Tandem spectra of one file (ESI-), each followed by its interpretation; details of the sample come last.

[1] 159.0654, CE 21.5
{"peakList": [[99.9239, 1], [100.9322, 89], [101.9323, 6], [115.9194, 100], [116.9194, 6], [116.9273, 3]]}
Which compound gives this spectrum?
Likely inorganic or metal-containing ion. The spectrum may be mixed. Elutes at 587 s.

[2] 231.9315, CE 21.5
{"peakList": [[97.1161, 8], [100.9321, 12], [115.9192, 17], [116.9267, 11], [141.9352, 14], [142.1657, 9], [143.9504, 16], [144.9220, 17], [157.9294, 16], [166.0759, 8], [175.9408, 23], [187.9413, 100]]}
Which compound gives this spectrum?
Likely inorganic or metal-containing ion. The spectrum may be mixed. Elutes at 585 s.

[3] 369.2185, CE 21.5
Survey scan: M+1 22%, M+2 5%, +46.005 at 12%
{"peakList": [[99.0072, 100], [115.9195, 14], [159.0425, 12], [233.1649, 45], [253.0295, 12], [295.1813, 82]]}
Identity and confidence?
Best ion formula, uncertain: C22H29N2O3-. A better scan would help confirm this. Elutes at 585 s.

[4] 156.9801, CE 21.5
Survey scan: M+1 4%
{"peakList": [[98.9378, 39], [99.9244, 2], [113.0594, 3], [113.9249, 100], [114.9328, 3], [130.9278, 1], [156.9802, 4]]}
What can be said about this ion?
Likely inorganic or metal-containing ion. Elutes at 586 s.

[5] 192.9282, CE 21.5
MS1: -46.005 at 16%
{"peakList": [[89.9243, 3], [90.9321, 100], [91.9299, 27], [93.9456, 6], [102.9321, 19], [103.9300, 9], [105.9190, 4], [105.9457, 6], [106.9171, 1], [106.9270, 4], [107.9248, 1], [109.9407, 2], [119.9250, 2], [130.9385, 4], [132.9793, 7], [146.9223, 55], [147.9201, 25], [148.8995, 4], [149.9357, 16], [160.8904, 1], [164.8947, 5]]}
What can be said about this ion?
Likely inorganic or metal-containing ion. Elutes at 584 s.

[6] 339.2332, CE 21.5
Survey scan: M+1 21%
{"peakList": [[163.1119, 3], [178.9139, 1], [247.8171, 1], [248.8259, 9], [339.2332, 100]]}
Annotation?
Composition C23H31O2-; not identified further. Elutes at 585 s.

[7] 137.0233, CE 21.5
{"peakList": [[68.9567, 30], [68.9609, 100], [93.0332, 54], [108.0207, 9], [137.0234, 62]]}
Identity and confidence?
Likely inorganic or metal-containing ion. A better scan would help confirm this. The spectrum may be mixed. Elutes at 587 s.

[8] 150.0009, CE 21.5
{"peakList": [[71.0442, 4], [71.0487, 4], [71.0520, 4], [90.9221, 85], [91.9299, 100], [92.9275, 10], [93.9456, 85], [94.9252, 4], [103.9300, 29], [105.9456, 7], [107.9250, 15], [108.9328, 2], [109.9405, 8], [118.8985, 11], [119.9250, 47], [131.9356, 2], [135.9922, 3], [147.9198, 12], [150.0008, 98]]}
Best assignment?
Likely inorganic or metal-containing ion. The spectrum may be mixed. Elutes at 586 s.

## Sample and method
Source: Solanum lycopersicum
MS platform: Thermo Q Exactive Plus Orbitrap
Study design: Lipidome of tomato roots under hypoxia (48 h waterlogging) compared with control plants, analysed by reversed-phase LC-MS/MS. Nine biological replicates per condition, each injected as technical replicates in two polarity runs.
Treatment: control (no waterlogging)
Strain: Moneymaker
Material: roots
Extract: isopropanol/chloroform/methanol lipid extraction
Method: C30 reversed phase, negative mode
Title: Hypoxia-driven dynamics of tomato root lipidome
